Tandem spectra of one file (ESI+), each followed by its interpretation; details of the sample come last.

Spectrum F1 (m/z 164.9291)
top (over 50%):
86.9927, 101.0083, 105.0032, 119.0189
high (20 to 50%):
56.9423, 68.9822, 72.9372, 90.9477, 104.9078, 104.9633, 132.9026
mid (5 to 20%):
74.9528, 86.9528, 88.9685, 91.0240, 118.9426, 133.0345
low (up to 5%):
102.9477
Precursor loses CH4O to 132.9026, C2H4O2 to 104.9078. Observed at 863 s. Collision energy 35.

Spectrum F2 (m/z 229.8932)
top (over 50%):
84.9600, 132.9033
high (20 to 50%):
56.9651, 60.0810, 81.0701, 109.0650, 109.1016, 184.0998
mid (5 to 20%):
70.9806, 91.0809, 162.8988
No annotation. Observed at 864 s. Collision energy 35.

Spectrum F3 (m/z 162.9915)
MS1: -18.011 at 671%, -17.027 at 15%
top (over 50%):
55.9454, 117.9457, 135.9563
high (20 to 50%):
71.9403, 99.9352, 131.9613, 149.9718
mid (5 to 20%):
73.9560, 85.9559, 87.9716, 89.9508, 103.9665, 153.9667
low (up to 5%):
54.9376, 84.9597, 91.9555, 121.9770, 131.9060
Likely inorganic or metal-containing ion. Confidence 0.80. Observed at 864 s. Collision energy 35.

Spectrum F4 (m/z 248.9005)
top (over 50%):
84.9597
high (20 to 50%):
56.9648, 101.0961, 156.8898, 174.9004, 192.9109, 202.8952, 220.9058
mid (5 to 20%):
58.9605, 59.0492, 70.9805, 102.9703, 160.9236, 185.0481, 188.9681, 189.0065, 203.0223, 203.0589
Likely inorganic or metal-containing ion. Confidence 0.80. The spectrum may be mixed. Observed at 864 s. Collision energy 35.

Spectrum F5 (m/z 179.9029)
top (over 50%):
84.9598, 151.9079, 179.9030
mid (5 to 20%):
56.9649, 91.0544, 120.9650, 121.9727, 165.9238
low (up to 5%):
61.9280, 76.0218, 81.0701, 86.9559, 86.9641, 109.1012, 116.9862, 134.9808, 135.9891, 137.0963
Likely inorganic or metal-containing ion. Confidence 0.80. Observed at 865 s. Collision energy 35.

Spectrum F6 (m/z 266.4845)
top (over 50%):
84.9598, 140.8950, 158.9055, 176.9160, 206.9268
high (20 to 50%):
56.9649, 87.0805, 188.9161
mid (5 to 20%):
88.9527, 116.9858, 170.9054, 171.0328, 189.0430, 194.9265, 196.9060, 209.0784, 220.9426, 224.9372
Not annotated. The spectrum may be mixed. Observed at 865 s. Collision energy 35.

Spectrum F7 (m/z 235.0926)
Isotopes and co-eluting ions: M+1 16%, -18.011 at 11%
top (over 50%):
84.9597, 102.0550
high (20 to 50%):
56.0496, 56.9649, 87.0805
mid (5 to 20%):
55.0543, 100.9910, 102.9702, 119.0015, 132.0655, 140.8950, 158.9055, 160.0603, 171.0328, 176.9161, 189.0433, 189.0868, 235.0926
The ion is C8H15N2O6+. Some main peaks are unassigned, so the spectrum may be mixed. Observed at 866 s. Collision energy 35.

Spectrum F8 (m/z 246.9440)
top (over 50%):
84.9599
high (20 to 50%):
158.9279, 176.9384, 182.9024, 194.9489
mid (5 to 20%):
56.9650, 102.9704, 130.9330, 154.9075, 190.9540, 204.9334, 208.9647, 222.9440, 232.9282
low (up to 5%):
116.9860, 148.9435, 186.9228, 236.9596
Likely inorganic or metal-containing ion. Confidence 0.80. Observed at 866 s. Collision energy 35.

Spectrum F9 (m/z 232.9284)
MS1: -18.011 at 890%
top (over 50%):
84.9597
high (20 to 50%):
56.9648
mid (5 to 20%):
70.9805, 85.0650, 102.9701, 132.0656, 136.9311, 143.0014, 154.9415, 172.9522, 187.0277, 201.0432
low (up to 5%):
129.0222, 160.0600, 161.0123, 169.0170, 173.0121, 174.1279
No annotation. Observed at 866 s. Collision energy 35.

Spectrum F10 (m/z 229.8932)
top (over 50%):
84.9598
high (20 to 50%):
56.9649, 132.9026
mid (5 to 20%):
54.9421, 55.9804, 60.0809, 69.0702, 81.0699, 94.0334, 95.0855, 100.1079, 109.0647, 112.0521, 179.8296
Unknown. Observed at 867 s. Collision energy 35.

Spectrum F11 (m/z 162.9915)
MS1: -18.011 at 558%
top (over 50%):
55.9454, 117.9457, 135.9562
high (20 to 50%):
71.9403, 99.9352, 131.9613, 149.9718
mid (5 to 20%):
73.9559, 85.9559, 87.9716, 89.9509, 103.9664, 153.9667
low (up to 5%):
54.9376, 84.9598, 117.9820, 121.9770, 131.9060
Likely inorganic or metal-containing ion. Confidence 0.80. Observed at 867 s. Collision energy 35.

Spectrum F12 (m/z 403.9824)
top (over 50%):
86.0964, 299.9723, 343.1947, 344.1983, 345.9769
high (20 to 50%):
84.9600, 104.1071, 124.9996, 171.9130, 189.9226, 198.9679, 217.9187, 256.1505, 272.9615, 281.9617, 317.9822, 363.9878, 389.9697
Likely inorganic or metal-containing ion. Confidence 0.65. Observed at 867 s. Collision energy 35.

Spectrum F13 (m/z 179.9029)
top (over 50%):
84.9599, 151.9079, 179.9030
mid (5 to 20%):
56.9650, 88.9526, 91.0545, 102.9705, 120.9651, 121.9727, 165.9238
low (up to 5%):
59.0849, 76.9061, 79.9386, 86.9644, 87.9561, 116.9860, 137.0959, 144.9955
Likely inorganic or metal-containing ion. Confidence 0.80. Observed at 868 s. Collision energy 35.

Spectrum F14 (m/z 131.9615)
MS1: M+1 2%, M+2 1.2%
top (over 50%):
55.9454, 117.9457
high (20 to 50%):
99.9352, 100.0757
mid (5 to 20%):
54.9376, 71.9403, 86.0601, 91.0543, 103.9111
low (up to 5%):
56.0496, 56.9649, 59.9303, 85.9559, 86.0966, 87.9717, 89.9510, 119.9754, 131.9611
Likely inorganic or metal-containing ion. Confidence 0.80. Observed at 868 s. Collision energy 35.

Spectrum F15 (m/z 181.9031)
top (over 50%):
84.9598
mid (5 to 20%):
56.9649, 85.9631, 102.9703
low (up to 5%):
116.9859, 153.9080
Likely inorganic or metal-containing ion. Confidence 0.80. Observed at 868 s. Collision energy 35.

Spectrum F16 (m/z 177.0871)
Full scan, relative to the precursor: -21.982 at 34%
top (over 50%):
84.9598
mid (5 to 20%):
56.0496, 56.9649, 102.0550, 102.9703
The ion is C6H13N2O4+. Some main peaks are unassigned, so the spectrum may be mixed. Observed at 869 s. Collision energy 35.

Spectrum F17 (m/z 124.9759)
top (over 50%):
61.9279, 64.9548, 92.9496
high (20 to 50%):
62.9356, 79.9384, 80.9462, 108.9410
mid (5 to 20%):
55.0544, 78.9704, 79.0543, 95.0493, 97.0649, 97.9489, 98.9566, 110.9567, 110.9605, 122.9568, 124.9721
Likely inorganic or metal-containing ion. Confidence 0.80. The spectrum may be mixed. Observed at 869 s. Collision energy 35.

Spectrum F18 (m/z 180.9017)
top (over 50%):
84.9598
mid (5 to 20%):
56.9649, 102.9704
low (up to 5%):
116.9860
Likely inorganic or metal-containing ion. Confidence 0.80. Observed at 869 s. Collision energy 35.

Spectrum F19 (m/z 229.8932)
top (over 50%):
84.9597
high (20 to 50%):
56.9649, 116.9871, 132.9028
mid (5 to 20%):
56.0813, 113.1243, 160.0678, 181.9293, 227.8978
Likely inorganic or metal-containing ion. Confidence 0.65. Observed at 869 s. Collision energy 35.

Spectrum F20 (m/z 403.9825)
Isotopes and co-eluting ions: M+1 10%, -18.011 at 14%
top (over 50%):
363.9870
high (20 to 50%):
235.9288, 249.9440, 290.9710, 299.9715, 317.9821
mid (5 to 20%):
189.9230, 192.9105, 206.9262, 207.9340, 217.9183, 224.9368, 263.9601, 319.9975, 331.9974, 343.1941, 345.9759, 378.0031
Likely inorganic or metal-containing ion. Confidence 0.80. Observed at 870 s. Collision energy 35.

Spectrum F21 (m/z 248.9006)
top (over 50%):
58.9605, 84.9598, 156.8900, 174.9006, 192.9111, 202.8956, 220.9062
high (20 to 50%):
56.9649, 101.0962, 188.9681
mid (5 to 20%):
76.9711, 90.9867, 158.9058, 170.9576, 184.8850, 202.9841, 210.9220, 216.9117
Likely inorganic or metal-containing ion. Confidence 0.80. Observed at 871 s. Collision energy 35.

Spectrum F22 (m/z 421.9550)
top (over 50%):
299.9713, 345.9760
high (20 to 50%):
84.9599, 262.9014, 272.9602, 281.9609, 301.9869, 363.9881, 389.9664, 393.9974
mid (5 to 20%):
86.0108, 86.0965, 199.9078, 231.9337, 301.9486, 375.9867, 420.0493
Likely inorganic or metal-containing ion. Confidence 0.65. The spectrum may be mixed. Observed at 872 s. Collision energy 35.

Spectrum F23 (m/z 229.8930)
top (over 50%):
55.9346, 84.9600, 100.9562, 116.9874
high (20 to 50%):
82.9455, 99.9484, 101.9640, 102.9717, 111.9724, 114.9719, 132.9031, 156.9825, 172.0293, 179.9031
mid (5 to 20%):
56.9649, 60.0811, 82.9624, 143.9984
Likely inorganic or metal-containing ion. Confidence 0.65. Observed at 872 s. Collision energy 35.

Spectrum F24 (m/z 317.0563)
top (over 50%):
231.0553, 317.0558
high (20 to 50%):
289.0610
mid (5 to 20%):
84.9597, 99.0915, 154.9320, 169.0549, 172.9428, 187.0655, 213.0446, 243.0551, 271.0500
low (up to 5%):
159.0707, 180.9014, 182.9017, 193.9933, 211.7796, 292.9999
Precursor loses CO to 289.0610, C3H2O3 to 231.0553. Low-mass fragments fit 99.0915 C5H11N2+. The spectrum may be mixed. Observed at 873 s. Collision energy 35.

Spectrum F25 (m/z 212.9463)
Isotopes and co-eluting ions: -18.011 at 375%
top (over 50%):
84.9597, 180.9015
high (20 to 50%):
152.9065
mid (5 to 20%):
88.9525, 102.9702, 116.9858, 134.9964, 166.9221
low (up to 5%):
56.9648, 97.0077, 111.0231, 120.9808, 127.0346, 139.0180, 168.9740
Likely inorganic or metal-containing ion. Confidence 0.80. Observed at 874 s. Collision energy 35.

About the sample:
Acquired on: Thermo Orbitrap ID-X tribrid
Run type: pooled QC
Sample metadata: material: Blood (plasma); chromatography: Reversed phase; Thermo Accucore C18 (100 2.1mm, 2.6um)
Dataset: Metabolomics of COVID patients
